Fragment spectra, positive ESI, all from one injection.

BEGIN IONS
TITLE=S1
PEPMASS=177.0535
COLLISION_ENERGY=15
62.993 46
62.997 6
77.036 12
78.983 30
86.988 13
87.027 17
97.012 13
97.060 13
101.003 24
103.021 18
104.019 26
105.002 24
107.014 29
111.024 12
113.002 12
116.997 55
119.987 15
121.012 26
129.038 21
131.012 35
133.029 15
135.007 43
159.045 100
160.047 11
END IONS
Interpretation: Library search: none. Formula: undetermined. Precursor loses C3H6 to 135.007, C2H6O to 131.012. Eluted at 24.0 min.

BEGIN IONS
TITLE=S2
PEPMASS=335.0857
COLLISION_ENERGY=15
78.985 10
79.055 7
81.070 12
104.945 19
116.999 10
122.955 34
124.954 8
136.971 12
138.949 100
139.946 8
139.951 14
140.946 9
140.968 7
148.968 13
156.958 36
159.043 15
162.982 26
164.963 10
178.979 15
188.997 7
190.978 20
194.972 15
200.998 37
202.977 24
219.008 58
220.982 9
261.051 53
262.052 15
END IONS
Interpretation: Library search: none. Formula: undetermined. Eluted at 24.0 min.

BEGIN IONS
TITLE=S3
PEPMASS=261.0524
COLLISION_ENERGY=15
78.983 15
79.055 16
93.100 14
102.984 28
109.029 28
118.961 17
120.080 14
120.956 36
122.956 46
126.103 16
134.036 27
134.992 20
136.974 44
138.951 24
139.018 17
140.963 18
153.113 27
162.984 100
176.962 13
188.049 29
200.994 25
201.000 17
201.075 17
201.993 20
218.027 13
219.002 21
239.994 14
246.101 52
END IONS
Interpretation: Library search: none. Formula: undetermined. Eluted at 24.1 min.

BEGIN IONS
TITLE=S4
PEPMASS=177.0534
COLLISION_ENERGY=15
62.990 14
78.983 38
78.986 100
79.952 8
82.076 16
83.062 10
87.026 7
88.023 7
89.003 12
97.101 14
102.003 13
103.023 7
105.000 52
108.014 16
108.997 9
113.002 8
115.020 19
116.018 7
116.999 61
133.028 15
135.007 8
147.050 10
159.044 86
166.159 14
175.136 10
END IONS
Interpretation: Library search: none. Formula: undetermined. Eluted at 24.2 min.

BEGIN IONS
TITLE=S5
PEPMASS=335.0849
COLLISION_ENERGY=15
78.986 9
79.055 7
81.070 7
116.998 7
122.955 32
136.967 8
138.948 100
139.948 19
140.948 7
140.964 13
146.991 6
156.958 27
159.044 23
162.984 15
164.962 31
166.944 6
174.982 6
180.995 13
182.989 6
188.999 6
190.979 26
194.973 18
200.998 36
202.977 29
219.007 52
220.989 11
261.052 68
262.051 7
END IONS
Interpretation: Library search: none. Formula: undetermined. Eluted at 24.2 min.

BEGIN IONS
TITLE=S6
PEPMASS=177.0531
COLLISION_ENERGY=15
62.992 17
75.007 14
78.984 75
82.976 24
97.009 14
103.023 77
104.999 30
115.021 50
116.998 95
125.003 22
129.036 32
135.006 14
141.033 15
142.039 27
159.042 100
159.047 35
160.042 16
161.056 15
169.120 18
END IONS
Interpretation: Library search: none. Formula: undetermined. Precursor loses H2O to 159.042, 2 H2O to 141.033, C3H6 to 135.006. Eluted at 24.3 min.

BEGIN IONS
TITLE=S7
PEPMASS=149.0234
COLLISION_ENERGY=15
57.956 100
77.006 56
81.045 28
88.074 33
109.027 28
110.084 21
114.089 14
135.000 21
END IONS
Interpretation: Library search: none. Formula: undetermined. Eluted at 24.4 min.

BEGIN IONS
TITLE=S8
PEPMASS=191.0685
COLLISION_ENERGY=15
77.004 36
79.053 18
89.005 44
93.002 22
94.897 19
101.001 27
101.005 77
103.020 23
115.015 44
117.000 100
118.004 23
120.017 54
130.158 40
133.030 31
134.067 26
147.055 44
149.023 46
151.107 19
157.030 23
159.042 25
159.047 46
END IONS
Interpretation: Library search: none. Formula: undetermined. Precursor loses CH4O to 159.042, C3H6 to 149.023. Eluted at 24.4 min.

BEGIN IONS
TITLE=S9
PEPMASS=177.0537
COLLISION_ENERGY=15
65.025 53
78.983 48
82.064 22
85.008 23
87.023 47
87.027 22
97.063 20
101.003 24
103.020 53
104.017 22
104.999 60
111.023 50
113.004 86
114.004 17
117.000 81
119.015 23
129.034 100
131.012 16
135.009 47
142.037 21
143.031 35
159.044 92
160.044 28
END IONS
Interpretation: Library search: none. Formula: undetermined. Precursor loses H2O to 159.044, C2H6O to 131.012. Eluted at 24.5 min.

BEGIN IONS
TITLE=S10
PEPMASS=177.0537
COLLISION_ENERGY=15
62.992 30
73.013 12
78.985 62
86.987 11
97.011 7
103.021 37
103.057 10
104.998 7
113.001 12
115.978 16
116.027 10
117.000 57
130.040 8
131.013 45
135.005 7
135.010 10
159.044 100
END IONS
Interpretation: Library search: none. Formula: undetermined. Precursor loses H2O to 159.044, C2H6O to 131.013. Eluted at 24.5 min.

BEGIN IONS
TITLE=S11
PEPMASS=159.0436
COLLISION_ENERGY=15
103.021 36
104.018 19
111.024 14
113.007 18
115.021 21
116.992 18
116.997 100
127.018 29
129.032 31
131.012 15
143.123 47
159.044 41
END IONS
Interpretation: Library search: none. Formula: undetermined. Precursor loses C2H4 to 131.012, CH2O to 129.032, CH4O to 127.018, C3H6 to 116.997. Eluted at 24.5 min.

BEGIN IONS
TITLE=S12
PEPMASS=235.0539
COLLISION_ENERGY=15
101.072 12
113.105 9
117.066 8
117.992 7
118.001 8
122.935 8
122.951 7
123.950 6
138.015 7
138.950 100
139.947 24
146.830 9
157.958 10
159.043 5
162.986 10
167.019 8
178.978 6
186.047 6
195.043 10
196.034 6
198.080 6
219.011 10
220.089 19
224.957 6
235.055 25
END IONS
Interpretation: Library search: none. Formula: undetermined. Eluted at 24.5 min.

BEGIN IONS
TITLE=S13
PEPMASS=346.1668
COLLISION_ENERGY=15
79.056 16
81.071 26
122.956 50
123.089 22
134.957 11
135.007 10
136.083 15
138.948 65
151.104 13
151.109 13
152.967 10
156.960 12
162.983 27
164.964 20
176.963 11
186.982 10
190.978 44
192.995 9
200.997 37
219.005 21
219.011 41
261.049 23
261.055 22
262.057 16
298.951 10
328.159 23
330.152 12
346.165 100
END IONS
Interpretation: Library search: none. Formula: undetermined. Eluted at 24.6 min.

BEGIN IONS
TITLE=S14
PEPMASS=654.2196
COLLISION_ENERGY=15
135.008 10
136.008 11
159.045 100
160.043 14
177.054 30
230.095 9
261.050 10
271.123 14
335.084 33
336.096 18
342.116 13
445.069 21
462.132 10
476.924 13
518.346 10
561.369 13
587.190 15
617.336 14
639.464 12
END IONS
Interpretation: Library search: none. Tentative formulas, best first: C37H37NO8P+ (78% of fragment height). Eluted at 24.7 min.

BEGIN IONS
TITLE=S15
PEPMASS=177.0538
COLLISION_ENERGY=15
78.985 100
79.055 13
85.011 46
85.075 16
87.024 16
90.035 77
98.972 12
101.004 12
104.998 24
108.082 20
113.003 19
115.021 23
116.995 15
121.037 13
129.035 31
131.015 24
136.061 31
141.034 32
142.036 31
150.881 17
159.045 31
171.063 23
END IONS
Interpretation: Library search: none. Formula: undetermined. Eluted at 24.7 min.

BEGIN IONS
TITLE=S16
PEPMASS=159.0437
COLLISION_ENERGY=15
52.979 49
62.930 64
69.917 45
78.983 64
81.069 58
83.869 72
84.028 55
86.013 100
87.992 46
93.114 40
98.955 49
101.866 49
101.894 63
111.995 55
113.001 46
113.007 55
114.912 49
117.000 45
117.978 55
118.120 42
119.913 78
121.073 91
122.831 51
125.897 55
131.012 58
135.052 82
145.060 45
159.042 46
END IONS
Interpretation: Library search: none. Formula: undetermined. Precursor loses C2H4 to 131.012, C2H6O to 113.001. Eluted at 24.7 min.

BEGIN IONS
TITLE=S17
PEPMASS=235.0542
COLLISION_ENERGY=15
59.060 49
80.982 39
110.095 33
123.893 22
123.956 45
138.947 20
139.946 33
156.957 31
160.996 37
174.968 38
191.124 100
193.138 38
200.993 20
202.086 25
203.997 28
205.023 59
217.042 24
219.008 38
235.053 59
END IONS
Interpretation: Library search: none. Formula: undetermined. Precursor loses H2O to 217.042. Eluted at 24.7 min.

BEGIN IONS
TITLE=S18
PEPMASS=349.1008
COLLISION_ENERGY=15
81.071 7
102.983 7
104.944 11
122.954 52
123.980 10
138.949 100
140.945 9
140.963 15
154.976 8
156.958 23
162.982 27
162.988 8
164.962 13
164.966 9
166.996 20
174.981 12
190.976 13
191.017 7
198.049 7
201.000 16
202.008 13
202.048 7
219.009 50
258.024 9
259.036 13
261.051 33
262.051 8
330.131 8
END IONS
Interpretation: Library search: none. Formula: undetermined. Eluted at 24.8 min.

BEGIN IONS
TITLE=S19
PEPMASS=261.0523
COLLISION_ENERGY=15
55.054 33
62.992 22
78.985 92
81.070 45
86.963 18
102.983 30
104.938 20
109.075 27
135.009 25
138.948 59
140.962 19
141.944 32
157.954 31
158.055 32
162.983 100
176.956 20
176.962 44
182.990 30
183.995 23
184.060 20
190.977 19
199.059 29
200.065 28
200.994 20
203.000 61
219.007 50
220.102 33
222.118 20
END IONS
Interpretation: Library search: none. Tentative formulas, best first: C9H13N2O5S+ (71% of fragment height). Precursor loses C3H6 to 219.007. Eluted at 24.8 min.

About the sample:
Mass spectrometer: Waters SYNAPT G2-S
